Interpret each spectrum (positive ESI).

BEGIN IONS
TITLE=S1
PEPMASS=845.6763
787.6651 100 C45H92N2O6P+ (loss of C2H2O2)
184.0731 22 C5H15NO4P+
787.6081 9
END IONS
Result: Tentative composition C47H94N2O8P+. Elutes at 7.7 min.

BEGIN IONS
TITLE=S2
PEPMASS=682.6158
682.6104 100 C45H80NO3+ (precursor)
367.3387 38 C27H43+
369.3515 30 C27H45+
385.3473 24 C27H45O+
325.2995 5
257.2287 4
161.1344 3
175.1507 2
664.5133 2
647.5865 2
END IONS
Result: Probably CE 18:2;O, C45H76O3, as [M+NH4]+. This scan alone may not settle the call. Estimated probability 0.85. Elutes at 9.8 min.

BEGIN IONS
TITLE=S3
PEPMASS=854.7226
854.7233 100 C54H96NO6+ (precursor)
847.6813 27
599.5027 15 C39H67O4+
597.4771 9 C38H63NO4+•
837.6950 7 C54H93O6+ (loss of NH3)
836.7784 6
587.5057 5 C38H67O4+
557.4483 4
533.4671 4
772.6475 4 C48H86NO6+ (loss of C6H10)
END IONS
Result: Composition C54H96NO6+; not identified further. Class: Glycerolipids. Estimated probability 0.95. Elutes at 9.8 min.

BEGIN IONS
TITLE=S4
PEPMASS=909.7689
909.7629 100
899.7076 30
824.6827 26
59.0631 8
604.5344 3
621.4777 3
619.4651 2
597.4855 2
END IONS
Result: Tentative composition C57H101N2O6+. This ion alone may not settle the call. Elutes at 9.9 min.

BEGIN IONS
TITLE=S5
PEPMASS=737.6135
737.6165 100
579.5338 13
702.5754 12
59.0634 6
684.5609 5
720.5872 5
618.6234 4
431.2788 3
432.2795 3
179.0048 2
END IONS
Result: Losses from the precursor: NH3 to 720.5872, H2O + NH3 to 702.5754. Elutes at 8.7 min.

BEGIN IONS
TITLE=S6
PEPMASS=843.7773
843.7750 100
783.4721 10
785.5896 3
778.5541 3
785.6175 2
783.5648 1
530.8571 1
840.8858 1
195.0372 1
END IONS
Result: Tentative composition C53H104NaO5+. This ion alone may not settle the call. Elutes at 11.2 min.

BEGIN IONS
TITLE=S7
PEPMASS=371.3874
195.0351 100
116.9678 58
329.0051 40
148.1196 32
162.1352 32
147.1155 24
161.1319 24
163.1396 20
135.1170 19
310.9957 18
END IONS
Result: Low-mass fragments fit 135.1170 C10H15+. Elutes at 10.6 min.

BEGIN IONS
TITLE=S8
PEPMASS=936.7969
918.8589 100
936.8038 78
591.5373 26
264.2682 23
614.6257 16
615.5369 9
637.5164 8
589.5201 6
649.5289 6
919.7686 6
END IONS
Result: Composition C60H106NO6+; not identified further. Elutes at 10.4 min.

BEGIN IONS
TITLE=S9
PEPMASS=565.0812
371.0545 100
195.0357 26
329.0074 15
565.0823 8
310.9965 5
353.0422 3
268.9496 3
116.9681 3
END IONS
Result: Candidate ion formulas, none certain: C27H22N2O8PS+ 0.09. Elutes at 8.6 min.

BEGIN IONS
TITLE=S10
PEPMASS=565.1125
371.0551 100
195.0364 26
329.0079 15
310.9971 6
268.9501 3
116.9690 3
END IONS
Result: Candidate ion formulas, none certain: C25H26O13P+ 0.15. Elutes at 12.9 min.

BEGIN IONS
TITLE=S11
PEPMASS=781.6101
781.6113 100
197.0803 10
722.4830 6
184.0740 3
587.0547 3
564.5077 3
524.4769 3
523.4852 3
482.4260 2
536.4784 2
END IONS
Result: Unassigned. Elutes at 10.0 min.

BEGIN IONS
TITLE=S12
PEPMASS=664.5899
629.5483 100 C41H73O4+ (loss of H2O + NH3)
646.6202 74
664.5878 46 C41H78NO5+ (precursor)
264.2697 36 C18H34N+
367.3215 27 C23H43O3+
365.3044 19 C23H41O3+
647.5488 17
552.3399 12
628.6128 9
337.2807 9
END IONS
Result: Composition C41H78NO5+; not identified further. Class: Glycerolipids. This scan alone may not settle the call. Estimated probability 0.91. Elutes at 8.2 min.

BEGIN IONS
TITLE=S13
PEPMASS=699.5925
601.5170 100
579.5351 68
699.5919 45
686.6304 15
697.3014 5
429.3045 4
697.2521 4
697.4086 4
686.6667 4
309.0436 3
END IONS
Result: Likely inorganic or metal-containing ion. Estimated probability 0.80. Elutes at 9.1 min.

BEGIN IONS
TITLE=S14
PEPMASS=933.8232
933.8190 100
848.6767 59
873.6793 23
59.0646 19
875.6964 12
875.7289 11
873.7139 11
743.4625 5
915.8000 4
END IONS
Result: Tentative composition C57H109N2O7+. This ion alone may not settle the call. Elutes at 9.8 min.

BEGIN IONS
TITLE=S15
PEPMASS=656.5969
369.3523 100 C27H45+
656.5941 29 C43H78NO3+ (precursor)
591.3711 10
639.5727 10 C43H75O3+ (loss of NH3)
309.0482 9
271.2268 4 C16H31O3+
135.1190 3
END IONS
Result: Likely formula C43H74O3 ([M+NH4]+, ion C43H78NO3+). Class: Steroids and steroid derivatives. Estimated probability 0.76. Elutes at 9.5 min.

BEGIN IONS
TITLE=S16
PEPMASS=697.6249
697.6243 100 C45H81N2O3+ (precursor)
582.5457 21 C39H70N2O+•
59.0641 11
582.5186 3 C43H66+•
370.3536 2
638.4374 1
END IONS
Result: Tentative composition C45H81N2O3+. This ion alone may not settle the call. Estimated probability 0.77. Elutes at 9.5 min.

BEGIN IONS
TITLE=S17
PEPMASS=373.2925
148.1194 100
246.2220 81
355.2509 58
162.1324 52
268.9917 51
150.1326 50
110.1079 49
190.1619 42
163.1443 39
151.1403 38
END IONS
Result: Low-mass fragments fit 163.1443 C7H19N2O2+. Elutes at 10.7 min.

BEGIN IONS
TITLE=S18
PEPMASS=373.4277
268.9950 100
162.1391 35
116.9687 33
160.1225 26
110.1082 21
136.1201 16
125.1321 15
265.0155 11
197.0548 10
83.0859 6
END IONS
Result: Low-mass fragments fit 125.1321 C9H17+, 83.0859 C6H11+. Elutes at 10.9 min.

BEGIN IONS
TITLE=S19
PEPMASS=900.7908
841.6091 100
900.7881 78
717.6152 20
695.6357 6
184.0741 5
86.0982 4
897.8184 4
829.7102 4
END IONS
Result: Tentative composition C57H104NO6+. What was isolated is the M+2 isotope of that ion. Elutes at 8.2 min.

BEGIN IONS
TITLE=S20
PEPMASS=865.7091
865.7091 100 C49H99N2NaO6P+ (precursor)
806.6429 13 C46H90NNaO6P+ (loss of C3H9N)
682.6483 9
780.5592 6
780.5400 5
671.6075 3
805.5860 2
701.5715 1
658.6023 1
721.4882 1
END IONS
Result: Probably SM 44:1;O2, C49H99N2O6P, as [M+Na]+. Estimated probability 0.86. Elutes at 8.7 min.

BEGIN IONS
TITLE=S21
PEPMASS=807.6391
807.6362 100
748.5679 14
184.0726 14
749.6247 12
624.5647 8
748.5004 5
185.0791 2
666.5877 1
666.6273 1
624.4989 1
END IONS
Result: Composition C45H89N2NaO6P+; not identified further. Elutes at 7.5 min.

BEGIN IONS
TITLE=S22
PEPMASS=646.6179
628.6013 100 C42H78NO2+ (loss of H2O)
628.6245 38
264.2705 31 C18H34N+
646.6150 30 C42H80NO3+ (precursor)
262.2523 29 C18H32N+
610.5843 14
252.2681 5 C17H34N+
282.2763 3
END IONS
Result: Likely formula C42H79NO3 ([M+H]+, ion C42H80NO3+). This scan alone may not settle the call. Estimated probability 0.70. Elutes at 8.1 min.

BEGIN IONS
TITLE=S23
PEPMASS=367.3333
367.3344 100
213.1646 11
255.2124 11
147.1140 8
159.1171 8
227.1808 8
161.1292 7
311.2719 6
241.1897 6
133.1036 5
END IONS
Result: Tentative composition C27H43+. This scan alone may not settle the call. Elutes at 10.8 min.

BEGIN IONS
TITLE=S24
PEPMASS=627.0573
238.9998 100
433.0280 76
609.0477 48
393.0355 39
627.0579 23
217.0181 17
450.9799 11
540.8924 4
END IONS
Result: Losses from the precursor: H2O to 609.0477. Candidate ion formulas, none certain: C23H19N2O19+ 0.14. Elutes at 11.6 min.

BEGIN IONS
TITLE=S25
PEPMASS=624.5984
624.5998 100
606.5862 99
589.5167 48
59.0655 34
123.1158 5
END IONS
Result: Likely inorganic or metal-containing ion. Estimated probability 0.65. Elutes at 7.5 min.

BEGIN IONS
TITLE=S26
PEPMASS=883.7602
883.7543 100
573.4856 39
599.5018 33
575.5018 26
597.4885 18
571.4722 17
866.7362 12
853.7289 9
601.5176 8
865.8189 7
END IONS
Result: Tentative composition C56H100NO6+. Elutes at 10.0 min.

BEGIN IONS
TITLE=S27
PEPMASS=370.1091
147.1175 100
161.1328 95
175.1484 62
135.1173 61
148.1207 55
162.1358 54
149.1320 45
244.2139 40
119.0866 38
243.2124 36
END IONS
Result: Low-mass fragments fit 161.1328 C12H17+, 149.1320 C11H17+, 147.1175 C11H15+, 135.1173 C10H15+, 119.0866 C9H11+. Candidate ion formulas, none certain: C17H22Cl2N3O2+ 0.09. Elutes at 10.7 min.

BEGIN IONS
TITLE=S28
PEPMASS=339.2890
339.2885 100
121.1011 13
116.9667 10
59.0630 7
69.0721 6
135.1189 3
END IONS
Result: Tentative composition C21H39O3+. Elutes at 10.5 min.

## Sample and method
Organism: Homo sapiens
This injection: material: plasma; method: QTOF positive mode
Dataset: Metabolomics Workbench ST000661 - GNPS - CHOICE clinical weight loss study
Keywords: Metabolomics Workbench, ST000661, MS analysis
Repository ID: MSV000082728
